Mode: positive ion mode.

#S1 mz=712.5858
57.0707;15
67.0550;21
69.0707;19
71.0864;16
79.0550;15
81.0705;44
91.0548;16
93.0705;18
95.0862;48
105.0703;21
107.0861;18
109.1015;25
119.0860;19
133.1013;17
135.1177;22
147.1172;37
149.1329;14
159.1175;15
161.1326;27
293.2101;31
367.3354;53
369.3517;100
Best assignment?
Ion formula probably C45H78NO5+. (p = 0.64). RT 4.6 min.
Peak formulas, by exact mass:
369.3517 C27H45+
161.1326 C12H17+
159.1175 C12H15+
149.1329 C11H17+
147.1172 C11H15+
135.1177 C10H15+
133.1013 C10H13+
119.0860 C9H11+
109.1015 C8H13+
107.0861 C8H11+
105.0703 C8H9+
95.0862 C7H11+
93.0705 C7H9+
91.0548 C7H7+
81.0705 C6H9+
79.0550 C6H7+
71.0864 C5H11+
69.0707 C5H9+
67.0550 C5H7+
57.0707 C4H9+

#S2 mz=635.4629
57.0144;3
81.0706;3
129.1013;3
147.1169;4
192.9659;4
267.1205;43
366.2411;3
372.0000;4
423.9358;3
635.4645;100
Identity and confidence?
Low-mass fragments fit 147.1169 C11H15+, 81.0706 C6H9+. RT 4.6 min.

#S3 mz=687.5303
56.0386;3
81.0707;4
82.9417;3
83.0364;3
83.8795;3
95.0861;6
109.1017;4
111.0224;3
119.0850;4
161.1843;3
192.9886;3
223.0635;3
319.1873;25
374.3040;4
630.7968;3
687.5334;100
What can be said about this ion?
Candidate ion formulas, none certain: C41H71N2O6+ (score 0.15, explains 54%). Low-mass fragments fit 109.1017 C8H13+, 95.0861 C7H11+, 81.0707 C6H9+. RT 4.8 min.

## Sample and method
Sample origin: Mus musculus
Instrument: Q Exactive Plus
Study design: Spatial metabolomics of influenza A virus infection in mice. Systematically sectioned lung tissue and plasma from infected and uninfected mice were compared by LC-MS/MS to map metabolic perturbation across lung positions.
Sample metadata: material: plasma; treatment: influenza A virus infection; latitude and longitude as deposited: 35.19 N, 97.44 W; health: influenza; method: C8 reverse phase, positive polarity, ddMS2, Q Exactive Plus; extract: methanol-water then dichloromethane-methanol
Dataset: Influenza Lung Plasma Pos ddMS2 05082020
